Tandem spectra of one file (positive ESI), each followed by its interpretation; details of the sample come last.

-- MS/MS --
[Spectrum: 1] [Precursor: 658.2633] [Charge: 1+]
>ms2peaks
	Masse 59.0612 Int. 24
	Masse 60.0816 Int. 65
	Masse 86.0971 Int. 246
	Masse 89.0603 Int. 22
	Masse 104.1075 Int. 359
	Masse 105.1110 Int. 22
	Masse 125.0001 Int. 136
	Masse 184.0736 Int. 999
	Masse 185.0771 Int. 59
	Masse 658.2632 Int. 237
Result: By mass alone: 104.1075 C5H14NO+, 86.0971 C5H12N+, 60.0816 C3H10N+. Possible markers: 104.1075 (choline). RT 2.8 min.

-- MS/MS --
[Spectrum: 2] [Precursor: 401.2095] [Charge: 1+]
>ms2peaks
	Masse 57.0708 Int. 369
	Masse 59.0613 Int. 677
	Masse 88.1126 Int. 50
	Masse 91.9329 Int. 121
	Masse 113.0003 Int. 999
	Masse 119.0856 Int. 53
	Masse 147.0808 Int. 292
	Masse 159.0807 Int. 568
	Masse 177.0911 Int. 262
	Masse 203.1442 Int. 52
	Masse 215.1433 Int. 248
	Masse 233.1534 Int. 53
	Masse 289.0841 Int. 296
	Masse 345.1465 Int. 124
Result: By mass alone: 119.0856 C9H11+, 88.1126 C5H14N+, 59.0613 C2H7N2+, 57.0708 C4H9+. RT 2.7 min.

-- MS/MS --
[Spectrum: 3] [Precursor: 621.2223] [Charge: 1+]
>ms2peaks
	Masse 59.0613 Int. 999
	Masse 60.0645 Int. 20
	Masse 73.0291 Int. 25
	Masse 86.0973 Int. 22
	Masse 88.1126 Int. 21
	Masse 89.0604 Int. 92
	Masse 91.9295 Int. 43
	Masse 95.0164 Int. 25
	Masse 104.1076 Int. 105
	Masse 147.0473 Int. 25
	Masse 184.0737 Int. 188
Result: By mass alone: 104.1076 C5H14NO+, 89.0604 C4H9O2+, 59.0613 C2H7N2+. RT 2.7 min.

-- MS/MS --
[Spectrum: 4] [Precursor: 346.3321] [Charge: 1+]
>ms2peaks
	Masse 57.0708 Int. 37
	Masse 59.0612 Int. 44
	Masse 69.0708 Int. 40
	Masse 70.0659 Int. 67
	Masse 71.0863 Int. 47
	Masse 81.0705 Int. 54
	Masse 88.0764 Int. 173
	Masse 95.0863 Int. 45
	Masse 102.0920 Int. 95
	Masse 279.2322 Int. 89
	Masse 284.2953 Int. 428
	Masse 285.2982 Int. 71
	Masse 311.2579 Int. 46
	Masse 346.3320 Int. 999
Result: Tentatively 2-[2-(2-hydroxyethoxy)ethyl-tetradecylamino]ethanol, CCCCCCCCCCCCCCN(CCO)CCOCCO or a related isomer (C20H43NO3, [M+H]+). (p = 0.50). RT 2.8 min.
Peak assignments: m/z 57.0708 C4H9+ | m/z 69.0708 C5H9+ | m/z 70.0659 C4H8N+ | m/z 71.0863 C5H11+ | m/z 81.0705 C6H9+ | m/z 88.0764 C4H10NO+ | m/z 95.0863 C7H11+ | m/z 102.0920 C5H12NO+ | m/z 284.2953 C18H38NO+ (loss of C2H6O2) | m/z 346.3320 C20H44NO3+ (precursor)
Possible structures for C20H43NO3 [M+H]+ (probability): 2-[2-(2-hydroxyethoxy)ethyl-tetradecylamino]ethanol, CCCCCCCCCCCCCCN(CCO)CCOCCO, p=50% | not listed, p=50%

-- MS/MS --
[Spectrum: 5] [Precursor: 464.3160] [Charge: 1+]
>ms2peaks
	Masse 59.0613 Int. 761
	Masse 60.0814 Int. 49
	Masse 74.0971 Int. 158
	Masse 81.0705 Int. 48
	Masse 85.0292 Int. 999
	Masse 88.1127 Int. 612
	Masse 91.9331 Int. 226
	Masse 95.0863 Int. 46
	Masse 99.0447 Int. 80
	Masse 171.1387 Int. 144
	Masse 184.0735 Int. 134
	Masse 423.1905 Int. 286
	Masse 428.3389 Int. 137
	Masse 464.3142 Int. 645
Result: By mass alone: 88.1127 C5H14N+, 85.0292 C4H5O2+, 74.0971 C4H12N+, 59.0613 C2H7N2+. Possible markers: 85.0292 (the acylcarnitine marker). RT 2.7 min.

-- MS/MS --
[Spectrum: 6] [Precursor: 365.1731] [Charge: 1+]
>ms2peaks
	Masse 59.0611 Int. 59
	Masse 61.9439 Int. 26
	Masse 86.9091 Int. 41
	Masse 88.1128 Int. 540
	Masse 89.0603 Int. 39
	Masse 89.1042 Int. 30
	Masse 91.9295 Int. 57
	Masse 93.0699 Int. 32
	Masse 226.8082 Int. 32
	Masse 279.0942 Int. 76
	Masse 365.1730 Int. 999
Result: By mass alone: 93.0699 C7H9+, 89.0603 C4H9O2+, 88.1128 C5H14N+, 59.0611 C2H7N2+. RT 2.7 min.

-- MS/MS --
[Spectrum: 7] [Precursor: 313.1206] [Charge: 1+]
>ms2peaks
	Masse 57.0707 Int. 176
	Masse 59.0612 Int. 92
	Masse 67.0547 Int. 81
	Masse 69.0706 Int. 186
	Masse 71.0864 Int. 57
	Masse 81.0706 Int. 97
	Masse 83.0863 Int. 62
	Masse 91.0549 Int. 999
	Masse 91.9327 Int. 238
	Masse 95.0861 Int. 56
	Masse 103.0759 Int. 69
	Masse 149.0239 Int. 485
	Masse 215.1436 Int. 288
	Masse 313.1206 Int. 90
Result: Tentative composition C14H21N2O4S+. The call may need more than this one scan. (p = 0.70). RT 2.7 min.
Peak assignments: m/z 57.0707 C4H9+ | m/z 59.0612 C2H7N2+ | m/z 67.0547 C5H7+ | m/z 69.0706 C5H9+ | m/z 71.0864 C5H11+ | m/z 81.0706 C6H9+ | m/z 83.0863 C6H11+ | m/z 91.0549 C7H7+ | m/z 95.0861 C7H11+ | m/z 103.0759 C5H11O2+ | m/z 149.0239 C8H5O3+ | m/z 313.1206 C14H21N2O4S+ (precursor)
Possible structures for C14H20N2O4S [M+H]+ (probability): Methionyl-tyrosine, CSCCC(N)C(=O)NC(Cc1ccc(O)cc1)C(=O)O, p=47% | not listed, p=53%

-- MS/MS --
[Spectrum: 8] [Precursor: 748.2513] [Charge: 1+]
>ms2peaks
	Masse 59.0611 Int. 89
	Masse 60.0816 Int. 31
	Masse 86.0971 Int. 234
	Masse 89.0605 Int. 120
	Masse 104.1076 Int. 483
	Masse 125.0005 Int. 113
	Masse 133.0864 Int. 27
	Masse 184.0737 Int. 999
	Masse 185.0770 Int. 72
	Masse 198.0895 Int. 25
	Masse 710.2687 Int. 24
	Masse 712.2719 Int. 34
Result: By mass alone: 104.1076 C5H14NO+, 89.0605 C4H9O2+, 86.0971 C5H12N+, 59.0611 C2H7N2+. Possible markers: 104.1076 (choline). RT 2.7 min.

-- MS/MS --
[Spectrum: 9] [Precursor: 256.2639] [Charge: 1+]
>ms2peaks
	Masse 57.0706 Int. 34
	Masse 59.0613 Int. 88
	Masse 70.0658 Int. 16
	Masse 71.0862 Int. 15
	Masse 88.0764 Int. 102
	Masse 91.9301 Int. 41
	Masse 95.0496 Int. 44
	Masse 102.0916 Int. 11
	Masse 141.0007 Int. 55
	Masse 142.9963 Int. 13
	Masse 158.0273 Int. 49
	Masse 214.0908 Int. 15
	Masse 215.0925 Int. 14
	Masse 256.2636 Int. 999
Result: Ion C16H34NO+, likely [M+H]+ of C16H33NO; structure open. RT 2.7 min.

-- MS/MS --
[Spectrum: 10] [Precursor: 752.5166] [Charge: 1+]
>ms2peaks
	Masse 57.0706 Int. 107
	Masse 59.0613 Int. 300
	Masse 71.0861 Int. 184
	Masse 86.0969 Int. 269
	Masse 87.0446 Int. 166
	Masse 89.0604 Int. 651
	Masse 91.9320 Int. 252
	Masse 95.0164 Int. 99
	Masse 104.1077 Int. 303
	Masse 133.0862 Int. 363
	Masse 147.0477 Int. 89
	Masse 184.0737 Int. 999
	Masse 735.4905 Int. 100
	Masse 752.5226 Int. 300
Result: By mass alone: 104.1077 C5H14NO+, 89.0604 C4H9O2+, 87.0446 C4H7O2+, 86.0969 C5H12N+, 71.0861 C5H11+, 59.0613 C2H7N2+, 57.0706 C4H9+. Possible markers: 104.1077 (choline), 89.0604 (polyethylene glycol unit). RT 2.8 min.

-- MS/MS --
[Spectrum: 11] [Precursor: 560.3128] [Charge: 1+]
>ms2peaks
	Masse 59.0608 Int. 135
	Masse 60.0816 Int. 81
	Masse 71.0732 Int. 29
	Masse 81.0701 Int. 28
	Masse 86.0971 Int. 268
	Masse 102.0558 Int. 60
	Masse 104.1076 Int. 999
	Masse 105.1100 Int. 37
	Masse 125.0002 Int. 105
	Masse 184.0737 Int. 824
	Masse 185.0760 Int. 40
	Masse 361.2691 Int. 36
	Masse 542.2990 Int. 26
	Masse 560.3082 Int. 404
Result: By mass alone: 104.1076 C5H14NO+, 102.0558 C4H8NO2+, 86.0971 C5H12N+, 60.0816 C3H10N+, 59.0608 C2H7N2+. Possible markers: 104.1076 (choline). RT 2.7 min.

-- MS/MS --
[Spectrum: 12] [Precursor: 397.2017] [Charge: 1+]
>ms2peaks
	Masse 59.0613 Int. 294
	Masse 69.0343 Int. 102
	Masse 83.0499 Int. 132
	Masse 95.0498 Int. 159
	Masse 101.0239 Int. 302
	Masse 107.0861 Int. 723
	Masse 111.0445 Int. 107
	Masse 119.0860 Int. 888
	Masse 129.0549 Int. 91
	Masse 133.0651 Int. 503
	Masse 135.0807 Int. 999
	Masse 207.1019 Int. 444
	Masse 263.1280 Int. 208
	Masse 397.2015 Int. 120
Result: Ion C24H29O5+, likely [M+H]+ of C24H28O5; structure open. (p = 0.74). RT 2.8 min.
Peak assignments: m/z 69.0343 C4H5O+ | m/z 83.0499 C5H7O+ | m/z 95.0498 C6H7O+ | m/z 101.0239 C4H5O3+ | m/z 107.0861 C8H11+ | m/z 111.0445 C6H7O2+ | m/z 119.0860 C9H11+ | m/z 129.0549 C6H9O3+ | m/z 133.0651 C9H9O+ | m/z 135.0807 C9H11O+ | m/z 207.1019 C12H15O3+ | m/z 263.1280 C15H19O4+ | m/z 397.2015 C24H29O5+ (precursor)

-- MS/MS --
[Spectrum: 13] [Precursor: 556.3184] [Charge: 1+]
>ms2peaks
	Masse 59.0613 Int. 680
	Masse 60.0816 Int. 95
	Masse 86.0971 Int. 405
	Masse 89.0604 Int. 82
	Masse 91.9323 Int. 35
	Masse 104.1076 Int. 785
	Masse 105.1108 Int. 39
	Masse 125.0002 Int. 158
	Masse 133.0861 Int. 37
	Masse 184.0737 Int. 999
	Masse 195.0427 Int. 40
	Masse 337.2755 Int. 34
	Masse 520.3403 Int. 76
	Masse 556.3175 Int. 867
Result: By mass alone: 104.1076 C5H14NO+, 89.0604 C4H9O2+, 86.0971 C5H12N+, 60.0816 C3H10N+, 59.0613 C2H7N2+. Possible markers: 104.1076 (choline). RT 2.7 min.

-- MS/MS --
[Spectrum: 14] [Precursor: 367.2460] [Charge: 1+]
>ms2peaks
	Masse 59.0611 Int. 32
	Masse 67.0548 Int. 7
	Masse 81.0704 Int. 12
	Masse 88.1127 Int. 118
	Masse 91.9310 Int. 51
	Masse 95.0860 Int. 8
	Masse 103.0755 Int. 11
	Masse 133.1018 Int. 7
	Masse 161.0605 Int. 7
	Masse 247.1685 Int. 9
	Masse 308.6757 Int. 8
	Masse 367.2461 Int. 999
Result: Tentative composition C19H36NaO5+. This ion alone may not settle the call. RT 2.8 min.

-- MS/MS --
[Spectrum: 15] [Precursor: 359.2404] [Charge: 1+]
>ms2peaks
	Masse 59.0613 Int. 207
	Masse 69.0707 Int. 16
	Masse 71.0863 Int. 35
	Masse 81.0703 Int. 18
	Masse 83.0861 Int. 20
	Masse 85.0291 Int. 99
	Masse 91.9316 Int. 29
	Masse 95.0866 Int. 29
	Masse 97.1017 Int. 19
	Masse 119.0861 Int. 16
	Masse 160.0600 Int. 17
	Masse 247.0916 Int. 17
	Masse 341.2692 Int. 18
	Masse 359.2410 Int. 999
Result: Composition C17H36NaO6+; not identified further. This ion alone may not settle the call. RT 2.7 min.

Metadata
Organism or sample type: Homo sapiens
Mass spectrometer: Q-Exactive
Preparation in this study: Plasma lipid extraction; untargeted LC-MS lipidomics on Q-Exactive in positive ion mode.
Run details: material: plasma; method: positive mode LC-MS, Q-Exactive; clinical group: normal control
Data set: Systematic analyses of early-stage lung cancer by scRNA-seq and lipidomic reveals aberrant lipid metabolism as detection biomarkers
